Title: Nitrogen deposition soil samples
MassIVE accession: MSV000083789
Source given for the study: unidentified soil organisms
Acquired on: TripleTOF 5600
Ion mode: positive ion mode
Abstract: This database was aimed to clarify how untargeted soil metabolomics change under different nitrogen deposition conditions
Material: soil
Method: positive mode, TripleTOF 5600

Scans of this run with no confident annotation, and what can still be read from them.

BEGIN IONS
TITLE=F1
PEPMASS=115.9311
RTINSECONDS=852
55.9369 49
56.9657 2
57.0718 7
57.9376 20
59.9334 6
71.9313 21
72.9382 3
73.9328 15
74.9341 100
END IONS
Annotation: Reads as inorganic or metal-containing ion. Confidence 0.80.

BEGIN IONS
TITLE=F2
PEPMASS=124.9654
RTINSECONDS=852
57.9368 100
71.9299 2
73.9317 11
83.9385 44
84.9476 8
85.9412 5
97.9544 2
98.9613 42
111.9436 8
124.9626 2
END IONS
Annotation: Reads as inorganic or metal-containing ion. Confidence 0.80.

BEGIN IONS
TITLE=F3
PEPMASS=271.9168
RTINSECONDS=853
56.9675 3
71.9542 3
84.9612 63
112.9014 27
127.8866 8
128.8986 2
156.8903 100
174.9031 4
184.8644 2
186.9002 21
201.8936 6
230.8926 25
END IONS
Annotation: Reads as inorganic or metal-containing ion. Confidence 0.80.

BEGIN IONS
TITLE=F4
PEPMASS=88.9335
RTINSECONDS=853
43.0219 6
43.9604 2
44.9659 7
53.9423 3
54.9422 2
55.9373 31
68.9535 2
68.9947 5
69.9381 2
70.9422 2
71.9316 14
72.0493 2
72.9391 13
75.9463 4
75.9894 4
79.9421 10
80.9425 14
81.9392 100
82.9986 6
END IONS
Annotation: Reads as inorganic or metal-containing ion. Confidence 0.80.

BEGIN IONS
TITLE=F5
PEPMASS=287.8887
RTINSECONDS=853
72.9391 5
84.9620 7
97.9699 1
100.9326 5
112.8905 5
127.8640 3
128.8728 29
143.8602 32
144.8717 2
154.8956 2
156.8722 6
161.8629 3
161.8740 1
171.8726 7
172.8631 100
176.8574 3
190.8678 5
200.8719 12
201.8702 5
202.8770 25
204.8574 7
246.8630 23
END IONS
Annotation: Reads as inorganic or metal-containing ion. Confidence 0.80.

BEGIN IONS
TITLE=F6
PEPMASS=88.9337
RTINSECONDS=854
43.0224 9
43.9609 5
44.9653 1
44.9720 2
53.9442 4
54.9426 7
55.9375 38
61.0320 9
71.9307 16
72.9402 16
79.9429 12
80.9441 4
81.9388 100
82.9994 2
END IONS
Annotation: Reads as inorganic or metal-containing ion. Confidence 0.80.

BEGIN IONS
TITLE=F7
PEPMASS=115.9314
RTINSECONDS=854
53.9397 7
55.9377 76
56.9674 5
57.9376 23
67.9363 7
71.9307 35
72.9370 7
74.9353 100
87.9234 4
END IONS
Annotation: Reads as inorganic or metal-containing ion. Confidence 0.80.

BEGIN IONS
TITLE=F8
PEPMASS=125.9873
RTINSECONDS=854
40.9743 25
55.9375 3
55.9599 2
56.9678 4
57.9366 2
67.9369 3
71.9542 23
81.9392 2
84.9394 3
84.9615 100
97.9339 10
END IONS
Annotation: Reads as inorganic or metal-containing ion. Confidence 0.80.

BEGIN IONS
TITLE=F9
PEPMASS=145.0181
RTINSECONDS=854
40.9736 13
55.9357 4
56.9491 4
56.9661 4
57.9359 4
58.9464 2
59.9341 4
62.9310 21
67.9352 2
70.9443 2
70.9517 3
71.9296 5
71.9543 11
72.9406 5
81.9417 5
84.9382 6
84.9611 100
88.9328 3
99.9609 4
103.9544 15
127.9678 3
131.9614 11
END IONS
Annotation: Reads as inorganic or metal-containing ion. Confidence 0.80.

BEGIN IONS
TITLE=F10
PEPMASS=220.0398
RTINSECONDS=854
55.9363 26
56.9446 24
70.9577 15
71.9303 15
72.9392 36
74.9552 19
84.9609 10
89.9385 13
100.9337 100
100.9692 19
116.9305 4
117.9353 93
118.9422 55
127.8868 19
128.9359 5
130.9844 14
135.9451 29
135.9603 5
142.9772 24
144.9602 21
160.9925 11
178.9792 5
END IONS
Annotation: Reads as inorganic or metal-containing ion. Confidence 0.80.

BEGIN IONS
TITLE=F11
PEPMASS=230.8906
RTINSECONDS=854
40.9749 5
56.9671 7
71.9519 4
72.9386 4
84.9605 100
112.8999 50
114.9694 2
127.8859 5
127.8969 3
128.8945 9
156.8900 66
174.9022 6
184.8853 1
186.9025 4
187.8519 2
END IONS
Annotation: Reads as inorganic or metal-containing ion. Confidence 0.80.

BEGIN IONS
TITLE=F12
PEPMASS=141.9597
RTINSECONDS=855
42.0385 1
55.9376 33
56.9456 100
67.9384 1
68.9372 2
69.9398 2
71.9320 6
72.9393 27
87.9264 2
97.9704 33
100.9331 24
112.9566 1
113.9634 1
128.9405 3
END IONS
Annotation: Reads as inorganic or metal-containing ion. Confidence 0.80.

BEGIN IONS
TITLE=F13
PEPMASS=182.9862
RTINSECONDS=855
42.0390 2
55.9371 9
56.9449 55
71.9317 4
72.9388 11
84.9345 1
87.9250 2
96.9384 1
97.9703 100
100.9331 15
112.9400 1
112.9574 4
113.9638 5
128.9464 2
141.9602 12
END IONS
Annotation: Reads as iron adduct ion (FeC5H7N2O2+). Confidence 0.81.

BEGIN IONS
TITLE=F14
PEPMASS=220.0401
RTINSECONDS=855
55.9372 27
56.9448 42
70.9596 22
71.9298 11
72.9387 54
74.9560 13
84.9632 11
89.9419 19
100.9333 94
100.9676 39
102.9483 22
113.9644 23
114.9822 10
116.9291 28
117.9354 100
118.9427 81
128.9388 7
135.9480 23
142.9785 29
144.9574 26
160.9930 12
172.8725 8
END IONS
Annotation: Reads as inorganic or metal-containing ion. Confidence 0.80.

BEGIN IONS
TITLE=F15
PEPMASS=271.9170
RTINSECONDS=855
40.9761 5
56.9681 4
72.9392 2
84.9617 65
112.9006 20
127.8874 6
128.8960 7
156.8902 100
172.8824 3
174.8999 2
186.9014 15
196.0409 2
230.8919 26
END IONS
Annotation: Reads as inorganic or metal-containing ion. Confidence 0.80.

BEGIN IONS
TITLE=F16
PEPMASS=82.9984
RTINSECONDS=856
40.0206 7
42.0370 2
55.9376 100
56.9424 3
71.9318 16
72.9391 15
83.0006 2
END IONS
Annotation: Reads as inorganic or metal-containing ion. Confidence 0.80.

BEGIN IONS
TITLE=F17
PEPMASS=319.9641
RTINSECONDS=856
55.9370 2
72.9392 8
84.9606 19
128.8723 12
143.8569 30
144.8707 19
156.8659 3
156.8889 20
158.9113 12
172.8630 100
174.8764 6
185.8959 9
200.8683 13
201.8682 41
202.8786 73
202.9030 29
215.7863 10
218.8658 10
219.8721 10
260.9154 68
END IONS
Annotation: Reads as inorganic or metal-containing ion. Confidence 0.80.

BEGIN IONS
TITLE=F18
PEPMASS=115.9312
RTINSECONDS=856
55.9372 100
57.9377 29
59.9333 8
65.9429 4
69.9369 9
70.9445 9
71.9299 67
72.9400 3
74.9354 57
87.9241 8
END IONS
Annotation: Reads as inorganic or metal-containing ion. Confidence 0.80.

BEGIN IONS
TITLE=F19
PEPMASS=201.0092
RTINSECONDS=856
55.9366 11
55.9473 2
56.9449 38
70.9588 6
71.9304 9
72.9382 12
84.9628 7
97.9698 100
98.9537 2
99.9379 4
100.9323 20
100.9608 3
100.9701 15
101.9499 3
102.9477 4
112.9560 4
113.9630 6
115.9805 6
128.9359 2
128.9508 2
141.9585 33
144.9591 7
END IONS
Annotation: Reads as inorganic or metal-containing ion. Confidence 0.80.

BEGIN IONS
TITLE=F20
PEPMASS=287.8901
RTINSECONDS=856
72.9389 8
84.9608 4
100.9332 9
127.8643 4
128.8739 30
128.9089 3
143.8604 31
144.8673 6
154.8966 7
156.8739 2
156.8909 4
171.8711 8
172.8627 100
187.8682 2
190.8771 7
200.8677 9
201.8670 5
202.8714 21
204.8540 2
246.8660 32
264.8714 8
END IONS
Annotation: Reads as inorganic or metal-containing ion. Confidence 0.80.

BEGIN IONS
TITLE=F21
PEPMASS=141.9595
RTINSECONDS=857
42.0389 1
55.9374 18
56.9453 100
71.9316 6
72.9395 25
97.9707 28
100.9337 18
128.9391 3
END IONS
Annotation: Reads as inorganic or metal-containing ion. Confidence 0.80.

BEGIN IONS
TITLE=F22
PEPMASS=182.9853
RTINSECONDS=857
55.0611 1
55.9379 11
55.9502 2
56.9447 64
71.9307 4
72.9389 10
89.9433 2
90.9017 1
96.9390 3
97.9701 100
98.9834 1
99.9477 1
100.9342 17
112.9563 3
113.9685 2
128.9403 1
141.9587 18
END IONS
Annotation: Reads as iron adduct ion (FeC5H7N2O2+). Confidence 0.81.
